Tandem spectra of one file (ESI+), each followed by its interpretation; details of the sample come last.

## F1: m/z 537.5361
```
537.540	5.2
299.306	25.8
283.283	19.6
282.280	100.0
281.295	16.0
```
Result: Tentatively N-[2-(hexadecanoylamino)ethyl]hexadecanamide, CCCCCCCCCCCCCCCC(=O)NCCNC(=O)CCCCCCCCCCCCCCC or a related isomer (C34H68N2O2, [M+H]+). Class: Fatty Acyls. Observed at 11.7 min.
Candidates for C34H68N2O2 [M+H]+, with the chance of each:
- N-[2-(hexadecanoylamino)ethyl]hexadecanamide, CCCCCCCCCCCCCCCC(=O)NCCNC(=O)CCCCCCCCCCCCCCC: 0.68
- other: 0.32
Annotated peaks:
- 537.540 = C34H69N2O2+ (precursor)
- 299.306 = C18H39N2O+
- 282.280 = C18H36NO+
- 281.295 = C18H37N2+

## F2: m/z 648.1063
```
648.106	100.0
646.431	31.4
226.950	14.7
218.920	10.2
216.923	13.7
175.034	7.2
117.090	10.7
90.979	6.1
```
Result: Likely inorganic or metal-containing ion. This scan alone may not settle the call. Observed at 11.2 min.

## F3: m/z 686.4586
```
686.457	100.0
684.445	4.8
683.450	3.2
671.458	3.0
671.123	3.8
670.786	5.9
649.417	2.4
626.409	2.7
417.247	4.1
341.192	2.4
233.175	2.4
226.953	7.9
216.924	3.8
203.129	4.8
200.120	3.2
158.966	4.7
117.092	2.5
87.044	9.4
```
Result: Small ions: 117.092 C6H13O2+, 87.044 C4H7O2+. No confident formula. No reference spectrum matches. Observed at 11.8 min.

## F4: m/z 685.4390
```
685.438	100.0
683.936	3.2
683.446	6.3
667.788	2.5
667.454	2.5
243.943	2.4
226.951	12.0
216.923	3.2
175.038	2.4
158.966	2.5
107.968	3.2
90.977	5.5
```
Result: Ion formula probably C42H63NaO4P+. Another ion of the same compound would help confirm this. Observed at 11.6 min.

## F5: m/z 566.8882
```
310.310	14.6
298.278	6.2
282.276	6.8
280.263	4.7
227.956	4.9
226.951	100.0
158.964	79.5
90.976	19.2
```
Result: Likely inorganic or metal-containing ion. Observed at 11.9 min.

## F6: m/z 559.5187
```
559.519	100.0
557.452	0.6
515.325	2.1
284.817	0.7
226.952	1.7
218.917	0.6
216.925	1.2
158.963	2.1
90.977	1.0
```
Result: Ion formula C34H68N2NaO2+; adduct and structure open. Another ion of the same compound would help confirm this. Observed at 11.6 min.

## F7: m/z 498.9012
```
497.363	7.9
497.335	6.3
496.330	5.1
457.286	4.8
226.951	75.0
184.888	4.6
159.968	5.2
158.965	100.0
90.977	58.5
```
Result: Likely salt cluster ion: C7H3O10F6Na6+. Observed at 11.9 min.

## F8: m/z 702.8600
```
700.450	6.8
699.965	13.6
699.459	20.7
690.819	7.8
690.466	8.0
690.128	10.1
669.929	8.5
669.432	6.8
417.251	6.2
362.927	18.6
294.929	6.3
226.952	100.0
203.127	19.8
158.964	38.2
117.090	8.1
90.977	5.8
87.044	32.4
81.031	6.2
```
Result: Likely salt cluster ion: C7H14O21P2Na9+. This scan alone may not settle the call. Observed at 12.0 min.

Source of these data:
Source: Mus musculus
Mass spectrometer: maXis
Study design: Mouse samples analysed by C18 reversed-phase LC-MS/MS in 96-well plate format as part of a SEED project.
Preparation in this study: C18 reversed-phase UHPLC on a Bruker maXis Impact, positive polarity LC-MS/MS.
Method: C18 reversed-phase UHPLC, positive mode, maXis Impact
Project: SEED - select analysis files
